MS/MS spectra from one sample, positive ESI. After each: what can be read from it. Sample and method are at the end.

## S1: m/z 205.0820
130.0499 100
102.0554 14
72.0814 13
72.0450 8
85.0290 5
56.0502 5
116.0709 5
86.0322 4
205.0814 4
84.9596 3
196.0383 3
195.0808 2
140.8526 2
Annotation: C7H13N2O5+; most likely C7H12N2O5 as [M+H]+. No structure assigned. (p = 0.84). Eluted at 31 s.
Peak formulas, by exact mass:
- 56.0502: C3H6N+
- 72.0450: C3H6NO+
- 72.0814: C4H10N+
- 85.0290: C4H5O2+
- 102.0554: C4H8NO2+
- 116.0709: C5H10NO2+ (C2H3NO3 lost)
- 130.0499: C5H8NO3+ (C2H5NO2 lost)
- 205.0814: precursor

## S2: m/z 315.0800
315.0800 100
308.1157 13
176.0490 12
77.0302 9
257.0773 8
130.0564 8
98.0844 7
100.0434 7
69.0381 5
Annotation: The ion is C10H16N2NaO8+. Another ion of the same compound would help confirm this. Eluted at 99 s.

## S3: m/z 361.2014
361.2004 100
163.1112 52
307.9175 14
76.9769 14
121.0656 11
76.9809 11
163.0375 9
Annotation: Tentative composition C21H29O5+. (p = 0.78). Eluted at 207 s.
Peak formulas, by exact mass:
- 121.0656: C8H9O+
- 163.1112: C11H15O+
- 361.2004: precursor

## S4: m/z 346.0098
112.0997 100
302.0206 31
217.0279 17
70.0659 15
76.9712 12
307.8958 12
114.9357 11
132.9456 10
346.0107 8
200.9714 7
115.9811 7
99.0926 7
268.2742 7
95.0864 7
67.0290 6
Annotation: Losses from the precursor: CO2 to 302.0206. Small ions: 67.0290 C3H3N2+. Eluted at 327 s.

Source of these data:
Sample origin: Homo sapiens
Mass spectrometer: Q Exactive
Study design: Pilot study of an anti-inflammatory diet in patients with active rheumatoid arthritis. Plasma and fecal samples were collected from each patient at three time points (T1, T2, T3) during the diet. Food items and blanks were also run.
Treatment: anti-inflammatory diet
Method: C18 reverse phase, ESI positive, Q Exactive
Clinical group: rheumatoid arthritis
Material: blood plasma
Time: visit T3
Extract: methanol-water (1:1)
Project: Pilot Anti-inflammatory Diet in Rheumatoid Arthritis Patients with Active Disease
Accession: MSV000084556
